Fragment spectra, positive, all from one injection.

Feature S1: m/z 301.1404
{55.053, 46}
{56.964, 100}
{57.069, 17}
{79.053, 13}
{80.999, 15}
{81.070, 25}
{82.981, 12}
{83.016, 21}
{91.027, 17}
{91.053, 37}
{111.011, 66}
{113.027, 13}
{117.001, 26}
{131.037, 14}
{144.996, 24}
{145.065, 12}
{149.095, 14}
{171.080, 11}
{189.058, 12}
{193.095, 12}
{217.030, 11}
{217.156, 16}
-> Tentative composition C16H22NaO4+. Much of the strong signal is not assigned to this ion. Eluted at 14.3 min.

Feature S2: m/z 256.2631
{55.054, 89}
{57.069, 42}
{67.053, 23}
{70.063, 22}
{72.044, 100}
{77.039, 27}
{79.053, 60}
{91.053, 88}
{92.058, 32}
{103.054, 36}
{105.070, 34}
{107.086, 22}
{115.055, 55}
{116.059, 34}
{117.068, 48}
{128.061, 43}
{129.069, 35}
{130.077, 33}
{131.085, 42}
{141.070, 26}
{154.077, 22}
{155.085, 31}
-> Tentative composition C16H34NO+. The call may need more than this one scan. Eluted at 14.6 min.

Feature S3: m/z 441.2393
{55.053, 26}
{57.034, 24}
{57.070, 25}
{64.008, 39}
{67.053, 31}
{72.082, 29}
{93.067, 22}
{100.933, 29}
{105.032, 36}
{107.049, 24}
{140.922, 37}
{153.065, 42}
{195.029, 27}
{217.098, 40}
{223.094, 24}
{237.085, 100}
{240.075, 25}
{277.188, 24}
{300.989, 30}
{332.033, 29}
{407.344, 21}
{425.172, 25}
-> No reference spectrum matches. No formula scored well. Small ions: 57.070 C4H9+, 57.034 C3H5O+. Eluted at 13.7 min.

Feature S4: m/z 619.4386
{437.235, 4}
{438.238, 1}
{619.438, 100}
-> Tentative composition C31H64NaO10+. Eluted at 13.7 min.
Peak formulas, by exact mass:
- 619.438 = C31H64NaO10+ precursor
- 437.235 = C18H38NaO10+

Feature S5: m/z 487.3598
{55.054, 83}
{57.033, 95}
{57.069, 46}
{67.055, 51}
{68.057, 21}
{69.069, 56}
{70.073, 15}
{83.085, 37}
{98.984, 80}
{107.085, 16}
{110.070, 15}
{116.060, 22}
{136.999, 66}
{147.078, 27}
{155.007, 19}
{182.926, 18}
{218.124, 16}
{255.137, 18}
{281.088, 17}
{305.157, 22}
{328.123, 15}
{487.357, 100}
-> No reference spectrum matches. No formula scored well. Small ions: 107.085 C8H11+, 83.085 C6H11+, 57.033 C3H5O+, 55.054 C4H7+. Eluted at 14.0 min.

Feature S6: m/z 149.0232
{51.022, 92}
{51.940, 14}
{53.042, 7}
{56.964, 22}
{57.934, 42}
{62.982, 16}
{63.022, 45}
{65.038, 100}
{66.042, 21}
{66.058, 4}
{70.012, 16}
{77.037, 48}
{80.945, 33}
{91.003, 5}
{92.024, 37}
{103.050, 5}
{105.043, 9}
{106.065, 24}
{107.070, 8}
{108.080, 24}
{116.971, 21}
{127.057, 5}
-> Composition C8H5O3+; not identified further. Eluted at 13.5 min.

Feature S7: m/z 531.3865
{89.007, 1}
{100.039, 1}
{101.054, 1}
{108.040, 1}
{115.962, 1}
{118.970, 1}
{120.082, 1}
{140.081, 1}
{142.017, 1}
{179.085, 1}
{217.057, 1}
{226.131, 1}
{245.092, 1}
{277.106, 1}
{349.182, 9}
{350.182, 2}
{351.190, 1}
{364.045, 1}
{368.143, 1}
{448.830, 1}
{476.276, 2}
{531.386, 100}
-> Tentative composition C27H56NaO8+. A better scan would help confirm this. Eluted at 13.9 min.
Peak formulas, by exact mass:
- 531.386 = C27H56NaO8+ precursor
- 349.182 = C14H30NaO8+
Ranked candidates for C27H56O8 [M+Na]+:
- CCCCCCCCCCCCCOCCOCCOCCOCCOCCOCCOCCO 22%
- CC(C)CCCCCCCCCCOCCOCCOCCOCCOCCOCCOCCO 7%
- CCCCC(CCCC)(CCCC)OCCOCCOCCOCCOCCOCCOCCO 3%
- none of these 68%

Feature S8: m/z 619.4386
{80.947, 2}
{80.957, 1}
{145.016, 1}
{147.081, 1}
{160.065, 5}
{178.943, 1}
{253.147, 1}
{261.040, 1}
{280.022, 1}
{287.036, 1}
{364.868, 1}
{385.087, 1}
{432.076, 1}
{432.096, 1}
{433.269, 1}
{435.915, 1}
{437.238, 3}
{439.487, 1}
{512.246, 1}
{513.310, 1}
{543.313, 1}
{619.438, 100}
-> Tentative composition C31H64NaO10+. A better scan would help confirm this. Eluted at 13.8 min.

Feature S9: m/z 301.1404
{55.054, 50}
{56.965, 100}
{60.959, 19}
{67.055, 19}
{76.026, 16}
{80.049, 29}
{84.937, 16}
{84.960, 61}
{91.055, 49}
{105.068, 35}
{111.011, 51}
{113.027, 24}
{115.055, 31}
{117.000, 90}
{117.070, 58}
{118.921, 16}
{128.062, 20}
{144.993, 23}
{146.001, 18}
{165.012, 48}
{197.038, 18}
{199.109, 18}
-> Tentative composition C16H22NaO4+. A better scan would help confirm this. Much of the strong signal is not assigned to this ion. Eluted at 13.6 min.

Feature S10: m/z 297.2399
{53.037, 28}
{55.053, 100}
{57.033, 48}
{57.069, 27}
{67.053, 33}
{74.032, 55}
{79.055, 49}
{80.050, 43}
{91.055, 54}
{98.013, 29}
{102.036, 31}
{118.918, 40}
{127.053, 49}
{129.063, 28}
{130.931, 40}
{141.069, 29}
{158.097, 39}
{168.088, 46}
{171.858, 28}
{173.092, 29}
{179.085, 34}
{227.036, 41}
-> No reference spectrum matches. No formula scored well. Small ions: 80.050 C5H6N+, 79.055 C6H7+, 57.033 C3H5O+, 55.053 C4H7+. Eluted at 13.4 min.

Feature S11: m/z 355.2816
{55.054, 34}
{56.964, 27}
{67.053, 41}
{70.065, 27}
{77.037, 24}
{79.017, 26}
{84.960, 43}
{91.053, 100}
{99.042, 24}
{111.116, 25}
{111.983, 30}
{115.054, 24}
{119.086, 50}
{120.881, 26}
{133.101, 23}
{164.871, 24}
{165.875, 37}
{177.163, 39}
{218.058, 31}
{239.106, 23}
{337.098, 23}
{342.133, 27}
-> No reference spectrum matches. No formula scored well. Small ions: 133.101 C10H13+, 115.054 C9H7+, 70.065 C4H8N+, 55.054 C4H7+. Possible markers: 70.065 (proline immonium). Eluted at 14.2 min.

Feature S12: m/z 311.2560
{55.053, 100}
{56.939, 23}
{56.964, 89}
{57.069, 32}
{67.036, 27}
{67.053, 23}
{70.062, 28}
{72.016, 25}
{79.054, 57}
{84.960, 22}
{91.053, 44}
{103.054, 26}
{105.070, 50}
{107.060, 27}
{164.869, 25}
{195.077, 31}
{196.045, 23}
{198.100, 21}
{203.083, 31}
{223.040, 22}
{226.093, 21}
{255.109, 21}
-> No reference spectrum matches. No formula scored well. Small ions: 107.060 C6H7N2+, 105.070 C8H9+, 103.054 C8H7+, 79.054 C6H7+, 67.053 C5H7+, 57.069 C4H9+, 55.053 C4H7+. Eluted at 14.2 min.

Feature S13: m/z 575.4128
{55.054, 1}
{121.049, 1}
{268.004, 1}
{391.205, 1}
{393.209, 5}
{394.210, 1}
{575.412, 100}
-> Ion C29H60NaO9+, likely [M+Na]+ of C29H60O9; structure open. Eluted at 13.8 min.
Peak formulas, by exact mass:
- 575.412 = C29H60NaO9+ precursor
- 393.209 = C16H34NaO9+
- 121.049 = C4H9O4+
- 55.054 = C4H7+
Ranked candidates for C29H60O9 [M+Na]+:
- CCCCCCCCCCCCCOCCOCCOCCOCCOCCOCCOCCOCCO 18%
- CCCCCCCCCCCC(C)OCCOCCOCCOCCOCCOCCOCCOCCO 9%
- CC(C)CCCCCCCCCCOCCOCCOCCOCCOCCOCCOCCOCCO 5%
- none of these 68%

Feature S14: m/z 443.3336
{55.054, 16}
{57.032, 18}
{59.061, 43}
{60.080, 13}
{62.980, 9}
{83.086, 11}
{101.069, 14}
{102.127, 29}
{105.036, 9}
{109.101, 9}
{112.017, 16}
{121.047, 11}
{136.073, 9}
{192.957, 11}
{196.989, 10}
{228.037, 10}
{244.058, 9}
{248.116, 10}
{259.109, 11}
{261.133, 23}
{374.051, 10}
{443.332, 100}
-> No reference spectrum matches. No formula scored well. Small ions: 109.101 C8H13+, 83.086 C6H11+, 60.080 C3H10N+, 59.061 C2H7N2+, 55.054 C4H7+. Eluted at 14.0 min.

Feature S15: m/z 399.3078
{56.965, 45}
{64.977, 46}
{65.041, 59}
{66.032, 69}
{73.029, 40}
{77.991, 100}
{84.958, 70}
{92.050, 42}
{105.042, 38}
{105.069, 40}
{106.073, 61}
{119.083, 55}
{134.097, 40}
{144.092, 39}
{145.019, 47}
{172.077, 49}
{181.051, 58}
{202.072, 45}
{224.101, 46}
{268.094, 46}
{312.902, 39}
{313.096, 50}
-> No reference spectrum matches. No formula scored well. Small ions: 134.097 C9H12N+, 92.050 C6H6N+. Eluted at 14.1 min.

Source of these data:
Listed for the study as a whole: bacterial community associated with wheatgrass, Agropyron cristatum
Mass spectrometer: Agilent iFunnel 6550 Q-ToF LC/MS System
Preparation in this study: Agilent Eclipse C18 column (1.8 um, 2.1x50 mm), water/acetonitrile gradient with 0.1% formic acid, 2-98% in 18 min, 0.4 mL/min; Agilent 6550 Q-ToF, positive mode MS/MS.
Study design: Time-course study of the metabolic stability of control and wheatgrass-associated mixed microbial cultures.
This injection: material: mixed microbial culture
Data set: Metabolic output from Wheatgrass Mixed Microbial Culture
